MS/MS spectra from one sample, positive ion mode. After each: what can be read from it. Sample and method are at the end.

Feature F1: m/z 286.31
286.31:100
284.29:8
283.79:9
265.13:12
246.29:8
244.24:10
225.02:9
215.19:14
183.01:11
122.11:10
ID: Tentative composition C18H40NO+. A better scan would help confirm this. Retention 9.1 min.

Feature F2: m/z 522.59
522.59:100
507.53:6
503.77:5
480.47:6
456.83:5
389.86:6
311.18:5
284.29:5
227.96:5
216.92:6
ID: Tentative composition C36H76N+. A better scan would help confirm this. Retention 9.3 min.

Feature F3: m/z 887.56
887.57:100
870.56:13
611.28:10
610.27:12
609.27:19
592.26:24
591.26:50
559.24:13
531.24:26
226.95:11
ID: Tentative composition C55H75N4O6+. Confidence 0.58. Retention 9.4 min.
Chance of each structure for C55H74N4O6 [M+H]+: Bacteriochlorophyll B, CC=C1c2cc3[nH]c4c(c3C)C(=O)C(C(=O)OC)c4c3nc(cc4[nH]c(cc(n2)C1C)c(C(C)=O)c4C)C(C)C3CCC(=O)OCC=C(C)CCCC(C)CCCC(C)CCCC(C)C, p=0.21 | C=Cc1c(=CO)c2cc3nc(c4c5nc(cc6[nH]c(cc1[nH]2)c(C)c6CC)=C(C)C5=C(O)C4C(=O)OC)C(CCC(=O)OCC=C(C)CCCC(C)CCCC(C)CCCC(C)C)C3C, p=0.04 | C=Cc1c(C)c2cc3nc(c4c5[nH]c(cc6nc(cc1[nH]2)C(CO)=C6CC)c(C)c5C(O)=C4C(=O)OC)C(CCC(=O)OCC=C(C)CCCC(C)CCCC(C)CCCC(C)C)C3C, p=0.03 | not listed, p=0.72

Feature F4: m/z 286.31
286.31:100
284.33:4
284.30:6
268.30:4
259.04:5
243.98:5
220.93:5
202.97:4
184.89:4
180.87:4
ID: Ion formula C18H40NO+; adduct and structure open. A better scan would help confirm this. Retention 9.6 min.

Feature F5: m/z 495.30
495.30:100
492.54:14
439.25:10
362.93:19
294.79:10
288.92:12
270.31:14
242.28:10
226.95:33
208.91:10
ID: Tentative composition C29H45NaO3P+. This ion alone may not settle the call. Retention 10.0 min.

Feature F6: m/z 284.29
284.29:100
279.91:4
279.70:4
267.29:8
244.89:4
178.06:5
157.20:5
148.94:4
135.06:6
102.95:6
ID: Tentative composition C18H38NO+. A better scan would help confirm this. Retention 10.4 min.

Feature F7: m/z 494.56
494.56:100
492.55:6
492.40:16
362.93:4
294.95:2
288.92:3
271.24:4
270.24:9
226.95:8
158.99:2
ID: Tentative composition C34H72N+. A better scan would help confirm this. Retention 10.4 min.

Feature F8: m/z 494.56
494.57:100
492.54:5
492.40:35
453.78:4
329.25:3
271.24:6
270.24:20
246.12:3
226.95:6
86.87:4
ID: Tentative composition C34H72N+. A better scan would help confirm this. Retention 10.4 min.

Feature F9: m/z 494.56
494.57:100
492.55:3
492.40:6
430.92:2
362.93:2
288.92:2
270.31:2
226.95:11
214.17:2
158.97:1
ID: Tentative composition C34H72N+. A better scan would help confirm this. Retention 10.5 min.

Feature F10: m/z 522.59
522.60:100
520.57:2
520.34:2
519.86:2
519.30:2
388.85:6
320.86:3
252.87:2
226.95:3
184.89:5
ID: Tentative composition C36H76N+. A better scan would help confirm this. Retention 10.9 min.

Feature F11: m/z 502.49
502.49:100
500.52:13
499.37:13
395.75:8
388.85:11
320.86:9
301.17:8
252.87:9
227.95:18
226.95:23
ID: Tentative composition C32H65NNaO+. This ion alone may not settle the call. Retention 11.2 min.

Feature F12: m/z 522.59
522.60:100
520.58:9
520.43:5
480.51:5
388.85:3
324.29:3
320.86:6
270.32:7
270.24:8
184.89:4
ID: Tentative composition C36H76N+. A better scan would help confirm this. Retention 11.4 min.

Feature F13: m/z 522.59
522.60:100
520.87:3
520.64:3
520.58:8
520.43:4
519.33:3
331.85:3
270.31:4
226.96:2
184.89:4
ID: Tentative composition C36H76N+. A better scan would help confirm this. Retention 11.4 min.

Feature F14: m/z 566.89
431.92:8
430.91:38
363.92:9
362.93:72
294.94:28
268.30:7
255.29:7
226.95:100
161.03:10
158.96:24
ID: Reads as inorganic or metal-containing ion. Confidence 0.80. Retention 12.0 min.

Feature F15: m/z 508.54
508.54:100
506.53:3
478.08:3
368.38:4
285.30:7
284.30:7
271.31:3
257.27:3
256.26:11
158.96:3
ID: Tentative composition C34H70NO+. A better scan would help confirm this. Retention 12.4 min.

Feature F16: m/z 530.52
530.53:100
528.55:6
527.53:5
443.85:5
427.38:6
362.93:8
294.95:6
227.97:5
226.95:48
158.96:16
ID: Tentative composition C34H69NNaO+. This ion alone may not settle the call. Retention 12.4 min.

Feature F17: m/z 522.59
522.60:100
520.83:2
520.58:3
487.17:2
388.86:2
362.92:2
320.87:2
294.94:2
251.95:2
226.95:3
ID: Tentative composition C36H76N+. A better scan would help confirm this. Retention 12.5 min.

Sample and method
Organism: Cyanobacteria
Instrument: maXis
Study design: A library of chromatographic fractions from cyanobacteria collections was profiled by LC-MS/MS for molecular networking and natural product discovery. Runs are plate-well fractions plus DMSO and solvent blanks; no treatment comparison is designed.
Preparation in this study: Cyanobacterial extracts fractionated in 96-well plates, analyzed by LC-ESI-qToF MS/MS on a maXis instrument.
Method: LC-ESI-qToF MS/MS, maXis
Dataset: Cyanobacteria
MassIVE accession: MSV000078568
